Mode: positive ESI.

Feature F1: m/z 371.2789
[81.0704,323] C6H9+ / [83.0861,244] C6H11+ / [93.0703,122] C7H9+ / [95.0860,898] C7H11+ / [97.1016,140] C7H13+ / [107.0858,315] C8H11+ / [109.0650,89] C7H9O+ / [109.1015,999] C8H13+ / [111.0443,150] C6H7O2+ / [111.0807,89] C7H11O+ / [111.1170,99] C8H15+ / [119.0857,138] C9H11+ / [121.1013,368] / [123.0807,92] / [123.1170,421] C9H15+ / [125.0962,152] C8H13O+ / [133.1012,139] / [135.1168,315] C10H15+ / [137.0961,95] / [137.1324,235] C10H17+ / [147.1167,102] C11H15+ / [149.1325,310] C11H17+ / [151.1481,209] C11H19+ / [161.1324,114] C12H17+ / [163.1481,132] C12H19+ / [175.1481,112] C13H19+ / [177.1275,167] C12H17O+ / [177.1637,264] C13H21+ / [209.1533,91] C13H21O2+ / [217.1950,114] / [257.2262,121] C19H29+ / [275.2367,105] C19H31O+ / [293.2470,310] C19H33O2+ / [303.2314,424] C20H31O2+ / [321.2419,180] C20H33O3+ / [339.2528,113] C20H35O4+
Result: C21H39O5+; most likely C21H38O5 as [M+H]+. No structure assigned. Estimated probability 0.85. Retention 631 s.

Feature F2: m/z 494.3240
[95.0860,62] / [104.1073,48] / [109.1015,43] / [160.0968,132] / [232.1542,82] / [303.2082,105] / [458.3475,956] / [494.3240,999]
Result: Mass differences fit HCl to 458.3475. By mass alone: 160.0968 C7H14NO3+, 104.1073 C5H14NO+, 95.0860 C7H11+. Retention 631 s.

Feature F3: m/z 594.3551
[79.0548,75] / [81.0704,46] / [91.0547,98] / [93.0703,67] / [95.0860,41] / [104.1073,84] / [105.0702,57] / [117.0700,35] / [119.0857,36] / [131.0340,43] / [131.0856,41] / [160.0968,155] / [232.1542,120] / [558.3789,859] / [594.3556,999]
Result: Mass differences fit HCl to 558.3789. By mass alone: 160.0968 C7H14NO3+, 105.0702 C8H9+, 104.1073 C5H14NO+, 93.0703 C7H9+, 91.0547 C7H7+. Retention 631 s.

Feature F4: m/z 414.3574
[81.0704,270] C6H9+ / [83.0860,227] C6H11+ / [93.0703,114] C7H9+ / [95.0859,588] C7H11+ / [97.1015,201] C7H13+ / [99.0444,203] C5H7O2+ / [107.0858,281] C8H11+ / [109.1014,999] C8H13+ / [111.0806,102] C7H11O+ / [111.1170,142] C8H15+ / [119.0856,136] C9H11+ / [121.1013,353] / [123.0806,201] / [123.1169,599] C9H15+ / [127.1117,139] C8H15O+ / [133.1012,148] / [135.1168,303] C10H15+ / [137.0960,201] / [137.1323,232] C10H17+ / [147.1167,116] C11H15+ / [149.1323,334] C11H17+ / [151.1480,352] C11H19+ / [161.1323,130] C12H17+ / [163.1479,182] C12H19+ / [177.1636,115] C13H21+ / [191.1792,216] C14H23+ / [319.2626,275] C21H35O2+ / [329.2471,166] / [337.2732,232] C21H37O3+ / [347.2577,537] / [351.3255,178] C23H43O2+ / [361.3102,224] C24H41O2+ / [365.2686,225] / [379.2826,117] / [379.3213,150] C24H43O3+ / [397.2946,185]
Result: C24H48NO4+; most likely C24H44O4 as [M+NH4]+. No structure assigned. Estimated probability 0.85. Retention 636 s.

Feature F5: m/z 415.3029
[81.0704,74] C6H9+ / [83.0861,55] C6H11+ / [93.0703,36] C7H9+ / [95.0860,175] C7H11+ / [96.0893,42] / [97.1016,35] C7H13+ / [99.0445,54] C5H7O2+ / [107.0859,72] C8H11+ / [109.0652,33] C7H9O+ / [109.1015,193] C8H13+ / [110.1048,64] / [111.0807,35] C7H11O+ / [111.1170,28] C8H15+ / [119.0858,41] C9H11+ / [121.1013,89] / [122.1047,31] / [123.0806,45] / [123.1170,100] C9H15+ / [124.1204,35] / [125.0963,29] C8H13O+ / [133.1013,36] / [135.1169,63] C10H15+ / [137.0962,49] / [137.1325,59] C10H17+ / [149.1325,48] C11H17+ / [151.1482,34] C11H19+ / [161.1324,30] C12H17+ / [163.1480,30] C12H19+ / [320.2660,56] / [330.2507,56] / [338.2770,33] / [348.2614,156] / [362.3136,34] / [366.2725,50] / [380.3257,46] / [415.3031,999] precursor
Result: Tentatively 2-[2-[2-[2-(2-undecoxyethoxy)ethoxy]ethoxy]ethoxy]ethanol, CCCCCCCCCCCOCCOCCOCCOCCOCCO or a related isomer (C21H44O6, [M+Na]+). Class: Organooxygen compounds. Another ion of the same compound would help confirm this. Estimated probability 0.60. Retention 638 s.

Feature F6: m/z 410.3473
[81.0705,164] C6H9+ / [83.0861,123] C6H11+ / [85.1017,198] C6H13+ / [89.0602,999] / [93.0703,75] C7H9+ / [95.0860,327] C7H11+ / [97.0653,86] C6H9O+ / [97.1016,109] C7H13+ / [107.0858,196] C8H11+ / [109.0651,105] C7H9O+ / [109.1015,350] C8H13+ / [110.1048,68] / [111.0809,91] C7H11O+ / [113.0600,95] C6H9O2+ / [119.0857,106] C9H11+ / [121.1014,227] / [123.0807,240] / [123.1170,262] C9H15+ / [125.0962,74] C8H13O+ / [133.0861,631] / [133.1009,113] / [135.1169,151] C10H15+ / [137.0962,115] / [137.1324,69] C10H17+ / [139.0755,80] C8H11O2+ / [147.1168,120] C11H15+ / [149.1325,122] C11H17+ / [159.1169,85] C12H15+ / [161.1325,75] C12H17+ / [163.1117,66] C11H15O+ / [163.1480,64] C12H19+ / [165.1276,61] C11H17O+ / [177.1124,123] / [239.1484,310] C10H23O6+ / [375.2901,62] / [393.3241,266]
Result: Tentatively 2-[2-[2-[2-(2-undecoxyethoxy)ethoxy]ethoxy]ethoxy]ethanol, CCCCCCCCCCCOCCOCCOCCOCCOCCO or a related isomer (C21H44O6, [M+NH4]+). Class: Organooxygen compounds. Estimated probability 0.51. Retention 638 s.
Possible structures for C21H44O6 [M+NH4]+ (probability): 2-[2-[2-[2-(2-undecoxyethoxy)ethoxy]ethoxy]ethoxy]ethanol, CCCCCCCCCCCOCCOCCOCCOCCOCCO (0.41) | other (0.59)

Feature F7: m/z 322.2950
[85.1017,168] C6H13+ / [89.0602,999] / [95.0860,60] C7H11+ / [107.0706,62] C4H11O3+ / [109.1015,100] C8H13+ / [110.1048,59] / [133.0860,300] / [151.0965,797] C6H15O4+ / [305.2686,194] C17H37O4+
Result: Tentatively 2-[2-(2-undecoxyethoxy)ethoxy]ethanol, CCCCCCCCCCCOCCOCCOCCO or a related isomer (C17H36O4, [M+NH4]+). Estimated probability 0.67. Retention 639 s.
Possible structures for C17H36O4 [M+NH4]+ (probability): 2-[2-(2-undecoxyethoxy)ethoxy]ethanol, CCCCCCCCCCCOCCOCCOCCO (0.67) | 2-[2-[2-(9-methyldecoxy)ethoxy]ethoxy]ethanol, CC(C)CCCCCCCCOCCOCCOCCO (0.07) | other (0.26)

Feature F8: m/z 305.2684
[81.0705,246] C6H9+ / [83.0861,127] C6H11+ / [85.1017,185] C6H13+ / [89.0602,999] / [93.0704,119] C7H9+ / [95.0860,470] C7H11+ / [96.0893,95] / [97.1016,119] C7H13+ / [107.0859,274] C8H11+ / [109.0652,93] C7H9O+ / [109.1015,468] C8H13+ / [119.0857,153] C9H11+ / [121.1014,254] / [123.0807,191] / [123.1170,254] C9H15+ / [133.0861,175] / [133.1012,140] / [135.1168,187] C10H15+ / [137.0961,195] / [137.1324,100] C10H17+ / [147.1167,120] C11H15+ / [149.0960,85] / [149.1326,158] C11H17+ / [151.0966,329] C6H15O4+ / [159.1170,83] / [161.1324,96] C12H17+ / [163.1483,96] C12H19+ / [173.1327,82] / [177.1639,109] / [178.1673,193] / [196.1780,141] / [206.1622,127] / [228.2041,211] / [238.1882,209] / [273.1848,112] / [274.2094,105]
Result: Best ion formula, uncertain: C17H37O4+. Estimated probability 0.53. Retention 639 s.

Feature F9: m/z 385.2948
[81.0705,318] C6H9+ / [83.0861,254] C6H11+ / [85.0654,89] C5H9O+ / [93.0704,130] C7H9+ / [95.0860,623] C7H11+ / [97.1016,222] C7H13+ / [107.0859,266] C8H11+ / [109.1015,999] C8H13+ / [110.1048,120] / [111.0807,101] C7H11O+ / [111.1171,136] C8H15+ / [113.0600,94] C6H9O2+ / [119.0857,96] C9H11+ / [121.1014,325] / [123.0807,121] / [123.1170,542] C9H15+ / [124.1203,87] / [125.0962,103] C8H13O+ / [133.1012,102] / [135.1169,256] C10H15+ / [137.0962,93] / [137.1325,237] C10H17+ / [147.1167,103] C11H15+ / [149.1325,213] C11H17+ / [151.1481,202] C11H19+ / [161.1324,88] C12H17+ / [163.1481,140] C12H19+ / [175.1480,80] C13H19+ / [177.1274,101] C12H17O+ / [177.1636,126] C13H21+ / [191.1793,130] C14H23+ / [289.2522,119] C20H33O+ / [307.2629,288] C20H35O2+ / [317.2469,187] C21H33O2+ / [335.2582,108] C21H35O3+ / [353.2686,107] C21H37O4+
Result: C22H41O5+; most likely C22H40O5 as [M+H]+. No structure assigned. This scan alone may not settle the call. Estimated probability 0.81. Retention 642 s.

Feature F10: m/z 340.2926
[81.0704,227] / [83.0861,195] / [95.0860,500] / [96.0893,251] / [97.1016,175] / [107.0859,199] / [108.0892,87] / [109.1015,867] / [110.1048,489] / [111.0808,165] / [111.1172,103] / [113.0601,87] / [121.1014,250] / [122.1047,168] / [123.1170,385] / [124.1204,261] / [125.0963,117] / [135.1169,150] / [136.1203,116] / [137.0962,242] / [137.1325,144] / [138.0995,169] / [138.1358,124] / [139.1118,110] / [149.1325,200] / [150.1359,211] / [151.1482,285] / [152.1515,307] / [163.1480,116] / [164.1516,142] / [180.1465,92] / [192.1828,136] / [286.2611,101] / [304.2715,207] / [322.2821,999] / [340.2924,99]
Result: The ion is C21H39O3+. The selected precursor is its M+1 isotope peak. Estimated probability 0.96. Retention 644 s.

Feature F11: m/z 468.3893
[81.0705,366] C6H9+ / [83.0861,306] C6H11+ / [89.0603,709] / [93.0704,216] C7H9+ / [95.0860,785] C7H11+ / [97.0652,232] C6H9O+ / [97.1016,186] C7H13+ / [105.0702,160] C8H9+ / [107.0859,457] C8H11+ / [109.0652,231] C7H9O+ / [109.1015,999] C8H13+ / [111.0444,195] C6H7O2+ / [111.0808,202] C7H11O+ / [119.0857,255] C9H11+ / [121.1014,509] / [123.0806,400] / [123.1170,707] C9H15+ / [125.0962,165] C8H13O+ / [133.0861,401] / [133.1013,236] / [135.0805,152] C9H11O+ / [135.1168,378] C10H15+ / [137.0962,203] / [137.1326,244] C10H17+ / [143.0701,207] C7H11O3+ / [147.1170,227] C11H15+ / [149.1325,344] C11H17+ / [151.1479,157] C11H19+ / [159.1169,172] C12H15+ / [161.1324,190] C12H17+ / [163.1482,186] C12H19+ / [173.1324,149] C13H17+ / [373.3114,153] / [383.2959,182] / [401.3080,359] / [419.3197,243]
Result: C24H54NO7+; most likely C24H50O7 as [M+NH4]+. No structure assigned. Class: Organooxygen compounds. This scan alone may not settle the call. Estimated probability 0.78. Retention 653 s.
Possible structures for C24H50O7 [M+NH4]+ (probability): Hexaethylene glycol monododecyl ether, CCCCCCCCCCCCOCCOCCOCCOCCOCCOCCO (0.30) | CCCCCCCCCCC(C)OCCOCCOCCOCCOCCOCCO (in silico) (0.04) | other (0.66)

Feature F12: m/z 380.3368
[83.0861,47] C6H11+ / [85.1018,148] C6H13+ / [89.0602,999] / [95.0860,81] C7H11+ / [97.1016,43] C7H13+ / [107.0707,69] C4H11O3+ / [109.1015,94] C8H13+ / [121.1014,45] / [123.1170,70] C9H15+ / [133.0860,439] / [151.0968,63] C6H15O4+ / [177.1123,101] / [195.1227,402] C8H19O5+ / [320.2662,41] / [363.3106,426] C20H43O5+
Result: [M+NH4]+ of C20H42O5; probably 3,6,9,12-Tetraoxatetracosan-1-ol, CCCCCCCCCCCCOCCOCCOCCOCCO or a near isomer. Class: Organooxygen compounds. Estimated probability 0.80. Retention 653 s.
Possible structures for C20H42O5 [M+NH4]+ (probability): 3,6,9,12-Tetraoxatetracosan-1-ol, CCCCCCCCCCCCOCCOCCOCCOCCO (0.80) | 2-[2-[2-[2-(3-methylundecoxy)ethoxy]ethoxy]ethoxy]ethanol, CCCCCCCCC(C)CCOCCOCCOCCOCCO (0.06) | other (0.14)

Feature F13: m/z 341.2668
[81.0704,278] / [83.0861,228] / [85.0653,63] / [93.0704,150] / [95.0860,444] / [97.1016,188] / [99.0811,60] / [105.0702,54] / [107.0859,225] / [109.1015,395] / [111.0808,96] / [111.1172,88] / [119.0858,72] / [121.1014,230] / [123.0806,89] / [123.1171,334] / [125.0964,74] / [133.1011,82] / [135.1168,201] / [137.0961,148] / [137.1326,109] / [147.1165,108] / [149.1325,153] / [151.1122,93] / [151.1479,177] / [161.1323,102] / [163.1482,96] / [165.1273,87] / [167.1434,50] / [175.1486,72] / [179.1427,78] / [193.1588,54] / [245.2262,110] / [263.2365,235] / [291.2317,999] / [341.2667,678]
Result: By mass alone: 165.1273 C11H17O+, 163.1482 C12H19+, 151.1479 C11H19+, 149.1325 C11H17+, 137.1326 C10H17+, 135.1168 C10H15+, 125.0964 C8H13O+, 123.1171 C9H15+, 119.0858 C9H11+, 111.1172 C8H15+, 111.0808 C7H11O+, 109.1015 C8H13+, 107.0859 C8H11+, 105.0702 C8H9+, 97.1016 C7H13+, 95.0860 C7H11+, 93.0704 C7H9+, 85.0653 C5H9O+. Retention 654 s.

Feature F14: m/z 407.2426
[81.0705,50] C6H9+ / [87.0809,85] C5H11O+ / [95.0860,111] C7H11+ / [97.0652,72] C6H9O+ / [107.0858,48] C8H11+ / [109.1015,136] C8H13+ / [121.1013,54] / [123.1171,62] C9H15+ / [129.0911,999] C7H13O2+ / [135.1168,47] C10H15+ / [149.0233,856] C8H5O3+
Result: C23H35O6+; most likely C23H34O6 as [M+H]+. No structure assigned. Estimated probability 0.88. Retention 660 s.

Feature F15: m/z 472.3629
[81.0705,190] C6H9+ / [83.0861,129] C6H11+ / [93.0704,82] C7H9+ / [95.0860,468] C7H11+ / [97.0652,81] C6H9O+ / [97.1016,138] C7H13+ / [107.0859,187] C8H11+ / [109.0650,134] C7H9O+ / [109.1015,535] C8H13+ / [111.0808,79] C7H11O+ / [111.1172,84] C8H15+ / [113.0600,134] C6H9O2+ / [119.0857,183] C9H11+ / [121.1014,216] / [123.0806,135] / [123.1170,247] C9H15+ / [133.1013,105] / [135.1169,223] C10H15+ / [137.0958,73] / [137.1325,149] C10H17+ / [141.0909,85] C8H13O2+ / [147.1168,88] C11H15+ / [149.1325,186] C11H17+ / [163.1478,130] C12H19+ / [191.1792,136] C14H23+ / [192.0653,103] C10H10NO3+ / [205.1951,94] C15H25+ / [222.0397,566] / [236.0552,999] / [345.2782,134] C23H37O2+ / [363.2893,107] C23H39O3+ / [373.2729,109] C24H37O3+ / [377.3011,84] / [380.2225,75] / [405.2924,109] / [440.2430,794]
Result: C26H50NO6+; most likely C26H46O6 as [M+NH4]+. No structure assigned. Estimated probability 0.95. Retention 660 s.

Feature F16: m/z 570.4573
[81.0704,111] C6H9+ / [83.0862,145] C6H11+ / [85.1017,175] C6H13+ / [89.0602,999] C4H9O2+ / [93.0705,62] C7H9+ / [95.0860,271] C7H11+ / [97.0653,55] C6H9O+ / [97.1015,112] C7H13+ / [107.0858,159] C8H11+ / [109.0651,103] C7H9O+ / [109.1015,295] C8H13+ / [111.1170,69] C8H15+ / [113.0602,66] C6H9O2+ / [119.0855,93] C9H11+ / [121.1013,136] / [123.0806,194] / [123.1171,217] C9H15+ / [125.0963,87] C8H13O+ / [133.0861,525] / [133.1009,74] / [135.0805,55] C9H11O+ / [135.1169,104] C10H15+ / [137.0961,80] / [137.1325,69] C10H17+ / [139.1121,59] C9H15O+ / [147.1167,91] C11H15+ / [149.1325,76] C11H17+ / [151.1483,59] C11H19+ / [161.1328,58] C12H17+ / [163.1479,74] C12H19+ / [177.1124,140] C8H17O4+ / [371.2285,65] C16H35O9+ / [443.3542,73] / [471.3465,66] / [503.3727,80] / [553.4294,96]
Result: C29H64NO9+; most likely C29H60O9 as [M+NH4]+. No structure assigned. This scan alone may not settle the call. Estimated probability 0.93. Retention 663 s.
Possible structures for C29H60O9 [M+NH4]+ (probability): CCCCCCCCCCCCCOCCOCCOCCOCCOCCOCCOCCOCCO (0.21) | CCCCCCCCCCCCOCCOCCOCCOCCOCCOCCOCCOCCOC (0.04) | CC(C)CCCCCCCCCCOCCOCCOCCOCCOCCOCCOCCOCCO (0.03) | other (0.72)

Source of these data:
Source given for the study: environmental samples
Acquired on: Q Exactive
Sample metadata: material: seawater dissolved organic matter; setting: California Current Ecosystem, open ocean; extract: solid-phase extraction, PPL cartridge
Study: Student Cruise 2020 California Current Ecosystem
Keywords: DOM, Ocean, CCE
